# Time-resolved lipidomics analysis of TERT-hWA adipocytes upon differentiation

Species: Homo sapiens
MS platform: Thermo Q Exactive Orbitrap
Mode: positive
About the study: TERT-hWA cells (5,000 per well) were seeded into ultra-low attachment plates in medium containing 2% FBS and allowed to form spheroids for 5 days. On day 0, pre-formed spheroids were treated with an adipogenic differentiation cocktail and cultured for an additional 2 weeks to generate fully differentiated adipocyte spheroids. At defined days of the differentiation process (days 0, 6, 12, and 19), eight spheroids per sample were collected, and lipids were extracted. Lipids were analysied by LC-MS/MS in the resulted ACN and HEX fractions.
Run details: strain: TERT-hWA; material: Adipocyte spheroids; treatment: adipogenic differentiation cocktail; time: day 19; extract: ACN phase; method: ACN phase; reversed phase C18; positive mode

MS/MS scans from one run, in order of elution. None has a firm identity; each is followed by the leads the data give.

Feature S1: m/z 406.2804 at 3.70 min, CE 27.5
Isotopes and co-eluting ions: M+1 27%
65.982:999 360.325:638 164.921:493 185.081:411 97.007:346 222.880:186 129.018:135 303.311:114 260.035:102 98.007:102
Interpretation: Tentative composition C20H40NO7+. This spectrum alone may not be enough to confirm it. Some main peaks are unassigned, so the spectrum may be mixed.

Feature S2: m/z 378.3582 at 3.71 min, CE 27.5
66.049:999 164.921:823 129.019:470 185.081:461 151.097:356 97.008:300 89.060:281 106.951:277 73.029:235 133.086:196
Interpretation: Tentative composition C21H48NO4+. This spectrum alone may not be enough to confirm it. The spectrum may be mixed.

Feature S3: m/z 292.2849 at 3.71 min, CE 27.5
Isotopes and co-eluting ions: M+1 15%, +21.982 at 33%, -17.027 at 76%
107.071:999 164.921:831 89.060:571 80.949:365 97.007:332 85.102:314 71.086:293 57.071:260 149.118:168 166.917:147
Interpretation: Likely formula C16H34O3 ([M+NH4]+, ion C16H38NO3+). Class: Organooxygen compounds. (p = 0.85).
Annotated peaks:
  149.118 C7H17O3+
  107.071 C4H11O3+
  85.102 C6H13+
  71.086 C5H11+
  57.071 C4H9+
Chance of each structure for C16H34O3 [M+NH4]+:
  2-(2-dodecoxyethoxy)ethanol, CCCCCCCCCCCCOCCOCCO: 0.48
  not listed: 0.52

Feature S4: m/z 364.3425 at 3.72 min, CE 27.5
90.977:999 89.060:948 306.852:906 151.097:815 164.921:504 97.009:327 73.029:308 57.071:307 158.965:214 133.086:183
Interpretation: Tentative composition C20H46NO4+. Some main peaks are unassigned, so the spectrum may be mixed. The spectrum may be mixed.

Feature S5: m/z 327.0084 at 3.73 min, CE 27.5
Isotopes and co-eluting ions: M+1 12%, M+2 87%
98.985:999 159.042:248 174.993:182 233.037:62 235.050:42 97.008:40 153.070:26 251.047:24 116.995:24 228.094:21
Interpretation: Tentative composition C9H19Cl3O4P+.

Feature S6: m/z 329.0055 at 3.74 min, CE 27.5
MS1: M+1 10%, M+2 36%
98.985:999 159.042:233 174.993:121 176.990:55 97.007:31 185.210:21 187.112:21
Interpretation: Tentative composition C9H19Cl3O4P+. What was isolated is the M+2 isotope of that ion.

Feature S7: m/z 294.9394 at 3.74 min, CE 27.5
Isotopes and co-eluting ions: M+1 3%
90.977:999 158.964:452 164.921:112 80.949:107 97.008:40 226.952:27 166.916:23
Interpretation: Reads as inorganic or metal-containing ion. (p = 0.80)

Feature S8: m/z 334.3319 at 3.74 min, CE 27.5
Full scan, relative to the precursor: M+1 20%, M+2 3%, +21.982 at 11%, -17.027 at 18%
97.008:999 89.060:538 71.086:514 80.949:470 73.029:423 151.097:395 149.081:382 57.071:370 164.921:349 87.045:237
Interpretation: Tentative composition C19H44NO3+. A better scan would help confirm this. Some main peaks are unassigned, so the spectrum may be mixed.

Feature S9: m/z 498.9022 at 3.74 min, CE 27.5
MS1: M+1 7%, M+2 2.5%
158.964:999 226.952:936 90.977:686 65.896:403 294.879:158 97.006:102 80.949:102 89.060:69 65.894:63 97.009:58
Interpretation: Likely salt cluster ion: C7H3O10F6Na6+. (p = 0.96)

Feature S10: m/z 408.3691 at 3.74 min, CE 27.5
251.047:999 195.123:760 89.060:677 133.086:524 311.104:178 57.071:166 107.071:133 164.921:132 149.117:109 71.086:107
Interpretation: Tentative composition C22H50NO5+. (p = 0.64) The spectrum may be mixed.
Annotated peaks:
  195.123 C8H19O5+
  149.117 C7H17O3+
  107.071 C4H11O3+
  71.086 C5H11+
  57.071 C4H9+
Chance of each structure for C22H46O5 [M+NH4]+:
  2-[2-[2-(2-tetradecoxyethoxy)ethoxy]ethoxy]ethanol, CCCCCCCCCCCCCCOCCOCCOCCOCCO: 0.39
  CCCCCCCCCCCCC(C)OCCOCCOCCOCCO (in silico): 0.03
  not listed: 0.58

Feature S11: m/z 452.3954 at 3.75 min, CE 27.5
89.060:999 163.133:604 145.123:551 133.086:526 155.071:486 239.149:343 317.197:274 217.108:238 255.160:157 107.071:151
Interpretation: Likely formula C24H50O6 ([M+NH4]+, ion C24H54NO6+). (p = 0.78) The spectrum may be mixed.
Annotated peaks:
  239.149 C10H23O6+
  163.133 C8H19O3+
  155.071 C8H11O3+
  145.123 C8H17O2+
  107.071 C4H11O3+
Chance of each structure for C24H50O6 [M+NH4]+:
  CCCCCCCCCCCCCCOCCOCCOCCOCCOCCO: 0.19
  CCCCCCCCCCOCCOCCOCCOCCOCCOCCCC: 0.09
  not listed: 0.72

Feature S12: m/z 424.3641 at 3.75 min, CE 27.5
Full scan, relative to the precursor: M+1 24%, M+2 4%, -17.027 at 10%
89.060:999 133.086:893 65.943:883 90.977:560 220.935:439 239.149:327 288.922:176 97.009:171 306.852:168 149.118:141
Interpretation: Tentatively Laureth-5, CCCCCCCCCCCCOCCOCCOCCOCCOCCO or a related isomer (C22H46O6, [M+NH4]+). Class: Organooxygen compounds. (p = 0.57).
Annotated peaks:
  239.149 C10H23O6+
  149.118 C7H17O3+
Chance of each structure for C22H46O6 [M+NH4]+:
  Laureth-5, CCCCCCCCCCCCOCCOCCOCCOCCOCCO: 0.57
  CCCCCCCCCCC(C)OCCOCCOCCOCCOCCO: 0.11
  not listed: 0.32

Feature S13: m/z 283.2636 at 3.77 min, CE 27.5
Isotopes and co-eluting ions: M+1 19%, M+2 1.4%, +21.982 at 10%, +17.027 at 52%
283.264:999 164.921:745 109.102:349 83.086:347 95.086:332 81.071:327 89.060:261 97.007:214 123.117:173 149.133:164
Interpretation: Likely formula C18H34O2 ([M+H]+, ion C18H35O2+). (p = 0.91).
Annotated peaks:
  283.264 C18H35O2+ precursor
  149.133 C11H17+
  123.117 C9H15+
  109.102 C8H13+
  95.086 C7H11+
  83.086 C6H11+
  81.071 C6H9+

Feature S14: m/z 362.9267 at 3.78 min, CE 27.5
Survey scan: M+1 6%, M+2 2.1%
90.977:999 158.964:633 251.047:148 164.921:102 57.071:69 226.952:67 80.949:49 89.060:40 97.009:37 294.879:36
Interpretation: Likely salt cluster ion: C5H5O10Na6+. (p = 0.94)

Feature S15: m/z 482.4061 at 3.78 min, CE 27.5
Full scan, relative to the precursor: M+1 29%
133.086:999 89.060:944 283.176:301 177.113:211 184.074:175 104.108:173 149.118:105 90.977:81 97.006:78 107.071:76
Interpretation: Likely formula C25H52O7 ([M+NH4]+, ion C25H56NO7+). Class: Organooxygen compounds. (p = 0.87).
Annotated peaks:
  283.176 C12H27O7+
  149.118 C7H17O3+
  107.071 C4H11O3+
Chance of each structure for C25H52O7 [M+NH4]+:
  CCCCCCCCCCCCCOCCOCCOCCOCCOCCOCCO: 0.27
  CCCCCCCCCCCC(C)OCCOCCOCCOCCOCCOCCO (in silico): 0.08
  not listed: 0.65
